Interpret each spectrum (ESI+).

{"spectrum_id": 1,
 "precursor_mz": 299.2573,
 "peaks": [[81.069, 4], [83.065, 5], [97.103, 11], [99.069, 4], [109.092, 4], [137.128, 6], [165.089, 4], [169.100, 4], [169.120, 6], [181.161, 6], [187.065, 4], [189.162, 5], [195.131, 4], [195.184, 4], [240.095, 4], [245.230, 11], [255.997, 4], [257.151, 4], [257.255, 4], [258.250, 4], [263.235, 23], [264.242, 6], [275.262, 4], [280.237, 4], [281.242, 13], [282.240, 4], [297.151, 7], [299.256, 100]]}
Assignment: Best ion formula, uncertain: C18H35O3+. It comes off at 6.6 min.

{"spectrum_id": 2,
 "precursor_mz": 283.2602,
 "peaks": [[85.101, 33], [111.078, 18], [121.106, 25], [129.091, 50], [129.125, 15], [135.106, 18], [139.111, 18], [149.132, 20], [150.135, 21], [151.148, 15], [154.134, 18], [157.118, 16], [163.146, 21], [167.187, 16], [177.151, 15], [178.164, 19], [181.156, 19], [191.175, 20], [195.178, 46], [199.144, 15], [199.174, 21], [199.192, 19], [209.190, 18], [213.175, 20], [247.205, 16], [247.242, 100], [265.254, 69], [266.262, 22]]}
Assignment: Ion formula C18H35O2+; adduct and structure open. It comes off at 6.8 min.

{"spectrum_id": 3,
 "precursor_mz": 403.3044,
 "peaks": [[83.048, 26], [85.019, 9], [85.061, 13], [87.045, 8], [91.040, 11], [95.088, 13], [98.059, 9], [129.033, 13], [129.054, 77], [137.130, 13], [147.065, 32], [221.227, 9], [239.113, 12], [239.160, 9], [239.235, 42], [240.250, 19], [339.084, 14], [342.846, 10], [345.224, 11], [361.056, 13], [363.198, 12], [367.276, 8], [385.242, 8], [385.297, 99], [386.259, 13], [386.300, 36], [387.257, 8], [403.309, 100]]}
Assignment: Best ion formula, uncertain: C22H43O6+. It comes off at 6.8 min.
Candidates for C22H42O6 [M+H]+, with the chance of each: bis(4-hydroxyoctyl) hexanedioate, CCCCC(O)CCCOC(=O)CCCCC(=O)OCCCC(O)CCCC: 5% | bis(5-hydroxyoctyl) hexanedioate, CCCC(O)CCCCOC(=O)CCCCC(=O)OCCCCC(O)CCC: 4% | bis(6-hydroxyoctyl) hexanedioate, CCC(O)CCCCCOC(=O)CCCCC(=O)OCCCCCC(O)CC: 4% | something else: 87%
Peaks: 83.048 C5H7O+ | 87.045 C4H7O2+ | 91.040 C3H7O3+ | 129.033 C9H5O+ | 129.054 C6H9O3+ | 147.065 C6H11O4+ | 221.227 C16H29+ | 239.235 C16H31O+ | 345.224 C18H33O6+ (loss of C4H10) | 385.297 C22H41O5+ (loss of H2O) | 403.309 C22H43O6+ precursor

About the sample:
Organism or sample type: Staphylococcus epidermidis
Instrument: maXis
Preparation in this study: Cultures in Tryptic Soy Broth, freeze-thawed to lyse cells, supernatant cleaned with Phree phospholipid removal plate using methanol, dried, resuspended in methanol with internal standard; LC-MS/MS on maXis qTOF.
Run details: material: bacterial culture supernatant extract; extract: methanol; medium: Tryptic Soy Broth; setting: healthy human skin isolate
Study: Staphylococcus healthy skin isolates
